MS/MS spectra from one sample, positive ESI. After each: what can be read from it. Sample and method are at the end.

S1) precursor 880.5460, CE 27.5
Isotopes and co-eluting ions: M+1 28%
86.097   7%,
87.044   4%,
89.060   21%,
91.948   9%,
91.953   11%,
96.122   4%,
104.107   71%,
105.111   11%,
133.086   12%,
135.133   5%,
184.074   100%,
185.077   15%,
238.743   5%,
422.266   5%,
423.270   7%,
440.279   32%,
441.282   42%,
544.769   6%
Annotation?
Fragments with one fitting formula: 104.107 C5H14NO+, 89.060 C4H9O2+, 86.097 C5H12N+. Often a marker: 104.107 (choline), 89.060 (polyethylene glycol unit); isomers are possible. Retention 1.8 min.

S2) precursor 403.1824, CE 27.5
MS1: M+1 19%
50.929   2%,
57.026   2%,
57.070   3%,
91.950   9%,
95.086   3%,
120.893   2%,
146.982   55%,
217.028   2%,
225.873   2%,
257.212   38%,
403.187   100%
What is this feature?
Fragments with one fitting formula: 95.086 C7H11+, 57.070 C4H9+. Retention 1.9 min.

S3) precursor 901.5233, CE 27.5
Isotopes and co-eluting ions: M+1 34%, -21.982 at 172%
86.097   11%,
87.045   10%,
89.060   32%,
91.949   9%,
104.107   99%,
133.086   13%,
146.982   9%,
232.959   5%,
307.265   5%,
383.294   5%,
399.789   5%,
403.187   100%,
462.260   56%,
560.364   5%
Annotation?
A weak lead: LPC 12:0, C20H42NO7P, [2M+Na]+. This ion alone may not settle the call. Retention 1.8 min.
Peak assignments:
  86.097 C5H12N+
  87.045 C4H7O2+
  89.060 C4H9O2+
  104.107 C5H14NO+
  133.086 C6H13O3+
  146.982 C2H5NaO4P+
  307.265 C20H35O2+

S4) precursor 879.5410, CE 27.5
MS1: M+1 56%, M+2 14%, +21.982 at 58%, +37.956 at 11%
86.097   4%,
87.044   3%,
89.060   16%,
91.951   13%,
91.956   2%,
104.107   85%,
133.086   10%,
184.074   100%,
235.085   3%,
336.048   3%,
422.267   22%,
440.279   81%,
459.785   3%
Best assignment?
Fragments with one fitting formula: 104.107 C5H14NO+, 89.060 C4H9O2+. Often a marker: 104.107 (choline), 89.060 (polyethylene glycol unit); isomers are possible. Retention 1.8 min.

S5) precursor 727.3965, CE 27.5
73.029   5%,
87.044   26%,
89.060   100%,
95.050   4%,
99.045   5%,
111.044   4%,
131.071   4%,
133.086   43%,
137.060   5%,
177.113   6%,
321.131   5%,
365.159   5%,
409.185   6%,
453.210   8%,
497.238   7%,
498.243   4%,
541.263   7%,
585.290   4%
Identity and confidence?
Fragments with one fitting formula: 89.060 C4H9O2+, 87.044 C4H7O2+, 73.029 C3H5O2+. Often a marker: 89.060 (polyethylene glycol unit); isomers are possible. Retention 1.4 min.

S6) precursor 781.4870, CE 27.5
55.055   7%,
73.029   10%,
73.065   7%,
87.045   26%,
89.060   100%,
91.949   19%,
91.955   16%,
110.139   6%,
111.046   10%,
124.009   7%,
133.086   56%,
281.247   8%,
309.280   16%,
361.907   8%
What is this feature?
Fragments with one fitting formula: 111.046 C6H7O2+, 89.060 C4H9O2+, 87.045 C4H7O2+, 73.029 C3H5O2+, 55.055 C4H7+. Often a marker: 89.060 (polyethylene glycol unit); isomers are possible. Retention 2.3 min.

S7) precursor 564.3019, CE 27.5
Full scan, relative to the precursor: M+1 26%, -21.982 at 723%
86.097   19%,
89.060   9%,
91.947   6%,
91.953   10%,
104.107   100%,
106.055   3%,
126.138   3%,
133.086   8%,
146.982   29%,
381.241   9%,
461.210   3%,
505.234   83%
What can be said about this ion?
A weak lead: LPC 20:5, C28H48NO7P, [M+Na]+. Retention 2.2 min.
Peak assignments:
  86.097 C5H12N+
  104.107 C5H14NO+
  146.982 C2H5NaO4P+
  505.234 C25H39NaO7P+ (loss of C3H9N)

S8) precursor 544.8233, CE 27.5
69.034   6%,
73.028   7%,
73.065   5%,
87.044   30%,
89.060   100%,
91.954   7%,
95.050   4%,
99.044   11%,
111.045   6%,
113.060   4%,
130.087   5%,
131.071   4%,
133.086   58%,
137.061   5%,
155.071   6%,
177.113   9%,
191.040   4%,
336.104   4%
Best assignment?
Fragments with one fitting formula: 89.060 C4H9O2+, 87.044 C4H7O2+, 73.028 C3H5O2+. Often a marker: 89.060 (polyethylene glycol unit); isomers are possible. Retention 1.2 min.

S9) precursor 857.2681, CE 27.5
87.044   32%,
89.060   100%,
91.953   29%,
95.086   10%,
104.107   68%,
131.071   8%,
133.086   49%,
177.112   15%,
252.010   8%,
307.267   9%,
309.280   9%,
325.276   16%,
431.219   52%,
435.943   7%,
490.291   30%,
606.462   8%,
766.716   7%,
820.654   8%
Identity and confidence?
Fragments with one fitting formula: 104.107 C5H14NO+, 95.086 C7H11+, 89.060 C4H9O2+, 87.044 C4H7O2+. Often a marker: 104.107 (choline), 89.060 (polyethylene glycol unit); isomers are possible. The spectrum may be mixed. Retention 2.3 min.

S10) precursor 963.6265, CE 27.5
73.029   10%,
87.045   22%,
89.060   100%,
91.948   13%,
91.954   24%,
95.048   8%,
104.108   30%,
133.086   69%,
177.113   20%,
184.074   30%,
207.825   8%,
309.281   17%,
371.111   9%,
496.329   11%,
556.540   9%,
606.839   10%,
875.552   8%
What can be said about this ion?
Fragments with one fitting formula: 104.108 C5H14NO+, 89.060 C4H9O2+, 87.045 C4H7O2+, 73.029 C3H5O2+. Often a marker: 104.108 (choline), 89.060 (polyethylene glycol unit); isomers are possible. The spectrum may be mixed. Retention 2.5 min.

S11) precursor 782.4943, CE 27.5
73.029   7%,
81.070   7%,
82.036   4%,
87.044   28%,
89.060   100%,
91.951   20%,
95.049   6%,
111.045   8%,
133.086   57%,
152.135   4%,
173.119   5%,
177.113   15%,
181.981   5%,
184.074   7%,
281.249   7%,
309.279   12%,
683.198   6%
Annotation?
Fragments with one fitting formula: 89.060 C4H9O2+, 87.044 C4H7O2+, 81.070 C6H9+, 73.029 C3H5O2+. Often a marker: 89.060 (polyethylene glycol unit); isomers are possible. Retention 2.4 min.

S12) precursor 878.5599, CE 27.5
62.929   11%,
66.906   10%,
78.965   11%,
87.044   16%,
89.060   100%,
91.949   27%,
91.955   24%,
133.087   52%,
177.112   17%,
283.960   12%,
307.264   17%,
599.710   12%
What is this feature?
Fragments with one fitting formula: 89.060 C4H9O2+, 87.044 C4H7O2+. Often a marker: 89.060 (polyethylene glycol unit); isomers are possible. Retention 1.8 min.

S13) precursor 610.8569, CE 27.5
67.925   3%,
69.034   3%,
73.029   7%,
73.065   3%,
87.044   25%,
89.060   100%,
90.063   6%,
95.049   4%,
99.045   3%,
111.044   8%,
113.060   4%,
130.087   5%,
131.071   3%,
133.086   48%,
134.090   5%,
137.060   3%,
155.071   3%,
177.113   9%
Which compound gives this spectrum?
Fragments with one fitting formula: 89.060 C4H9O2+, 87.044 C4H7O2+, 73.029 C3H5O2+. Often a marker: 89.060 (polyethylene glycol unit); isomers are possible. The spectrum may be mixed. Retention 1.2 min.

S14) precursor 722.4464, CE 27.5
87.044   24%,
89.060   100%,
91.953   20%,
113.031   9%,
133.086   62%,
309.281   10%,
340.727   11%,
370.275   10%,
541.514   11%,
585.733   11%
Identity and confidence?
Fragments with one fitting formula: 89.060 C4H9O2+, 87.044 C4H7O2+. Often a marker: 89.060 (polyethylene glycol unit); isomers are possible. Retention 2.4 min.

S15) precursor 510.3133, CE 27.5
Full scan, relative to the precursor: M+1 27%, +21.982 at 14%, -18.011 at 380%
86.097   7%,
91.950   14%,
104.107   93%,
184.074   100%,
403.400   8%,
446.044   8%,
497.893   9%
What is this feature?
Fragments with one fitting formula: 104.107 C5H14NO+, 86.097 C5H12N+. Often a marker: 104.107 (choline); isomers are possible. Retention 2.1 min.

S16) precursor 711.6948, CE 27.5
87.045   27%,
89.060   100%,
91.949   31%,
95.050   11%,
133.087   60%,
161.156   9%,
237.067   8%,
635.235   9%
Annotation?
Fragments with one fitting formula: 89.060 C4H9O2+, 87.045 C4H7O2+. Often a marker: 89.060 (polyethylene glycol unit); isomers are possible. Retention 2.3 min.

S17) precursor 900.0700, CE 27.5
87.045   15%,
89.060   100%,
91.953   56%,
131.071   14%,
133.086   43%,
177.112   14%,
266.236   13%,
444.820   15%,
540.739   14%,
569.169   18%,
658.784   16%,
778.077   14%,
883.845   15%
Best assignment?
Fragments with one fitting formula: 89.060 C4H9O2+, 87.045 C4H7O2+. Often a marker: 89.060 (polyethylene glycol unit); isomers are possible. Retention 1.8 min.

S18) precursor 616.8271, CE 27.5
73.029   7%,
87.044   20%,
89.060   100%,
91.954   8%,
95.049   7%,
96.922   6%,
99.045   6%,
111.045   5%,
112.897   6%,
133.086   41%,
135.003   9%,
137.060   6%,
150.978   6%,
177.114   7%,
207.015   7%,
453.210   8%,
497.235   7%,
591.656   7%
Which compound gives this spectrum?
Fragments with one fitting formula: 89.060 C4H9O2+, 87.044 C4H7O2+, 73.029 C3H5O2+. Often a marker: 89.060 (polyethylene glycol unit); isomers are possible. Retention 1.3 min.

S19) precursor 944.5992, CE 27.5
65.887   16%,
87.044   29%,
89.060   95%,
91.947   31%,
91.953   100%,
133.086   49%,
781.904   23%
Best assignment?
Fragments with one fitting formula: 89.060 C4H9O2+, 87.044 C4H7O2+. Often a marker: 89.060 (polyethylene glycol unit); isomers are possible. Retention 1.8 min.

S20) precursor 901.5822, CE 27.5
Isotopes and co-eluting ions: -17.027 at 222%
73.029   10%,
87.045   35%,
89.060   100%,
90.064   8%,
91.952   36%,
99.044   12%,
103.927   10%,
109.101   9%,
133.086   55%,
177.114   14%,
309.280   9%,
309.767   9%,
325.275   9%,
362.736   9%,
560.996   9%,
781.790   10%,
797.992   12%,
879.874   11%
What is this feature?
Fragments with one fitting formula: 109.101 C8H13+, 89.060 C4H9O2+, 87.045 C4H7O2+, 73.029 C3H5O2+. Often a marker: 89.060 (polyethylene glycol unit); isomers are possible. Retention 2.4 min.

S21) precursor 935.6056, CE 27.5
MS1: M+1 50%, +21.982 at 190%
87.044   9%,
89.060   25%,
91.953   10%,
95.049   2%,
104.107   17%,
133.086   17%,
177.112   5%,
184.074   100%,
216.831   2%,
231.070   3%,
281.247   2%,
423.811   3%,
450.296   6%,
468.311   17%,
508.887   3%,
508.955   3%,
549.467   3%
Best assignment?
Likely the lipid LPC 14:0 (C22H46NO7P, [2M+H]+). This ion alone may not settle the call. Retention 2.2 min.
Peak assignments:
  87.044 C4H7O2+
  89.060 C4H9O2+
  104.107 C5H14NO+
  133.086 C6H13O3+
  177.112 C8H17O4+
  184.074 C5H15NO4P+

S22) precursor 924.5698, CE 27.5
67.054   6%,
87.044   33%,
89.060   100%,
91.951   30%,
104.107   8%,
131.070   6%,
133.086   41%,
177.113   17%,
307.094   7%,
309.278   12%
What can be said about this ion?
Fragments with one fitting formula: 104.107 C5H14NO+, 89.060 C4H9O2+, 87.044 C4H7O2+, 67.054 C5H7+. Often a marker: 89.060 (polyethylene glycol unit); isomers are possible. The spectrum may be mixed. Retention 2.2 min.

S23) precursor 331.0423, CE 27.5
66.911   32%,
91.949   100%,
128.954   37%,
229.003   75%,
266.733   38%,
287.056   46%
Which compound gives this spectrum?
Likely inorganic or metal-containing ion. Retention 2.4 min.

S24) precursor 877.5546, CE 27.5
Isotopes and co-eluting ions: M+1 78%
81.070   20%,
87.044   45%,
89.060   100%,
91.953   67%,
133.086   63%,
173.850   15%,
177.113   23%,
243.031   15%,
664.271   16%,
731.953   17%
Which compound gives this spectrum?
Fragments with one fitting formula: 89.060 C4H9O2+, 87.044 C4H7O2+, 81.070 C6H9+. Often a marker: 89.060 (polyethylene glycol unit); isomers are possible. Retention 1.8 min.

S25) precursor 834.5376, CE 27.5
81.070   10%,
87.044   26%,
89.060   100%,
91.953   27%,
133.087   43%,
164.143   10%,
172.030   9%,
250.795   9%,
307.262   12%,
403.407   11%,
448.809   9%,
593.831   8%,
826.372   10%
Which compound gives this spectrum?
Fragments with one fitting formula: 89.060 C4H9O2+, 87.044 C4H7O2+, 81.070 C6H9+. Often a marker: 89.060 (polyethylene glycol unit); isomers are possible. Retention 1.8 min.

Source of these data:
Organism: Mus musculus
Acquired on: Thermo Q Exactive Orbitrap
Medium: linoleic acid-enriched diet
Treatment: vehicle
Material: blood plasma
This injection: sample source: Plasma; diet: LA; chromatography: Reversed phase; Thermo Acclaim C30 (150 x 2.1mm,3um)
Study: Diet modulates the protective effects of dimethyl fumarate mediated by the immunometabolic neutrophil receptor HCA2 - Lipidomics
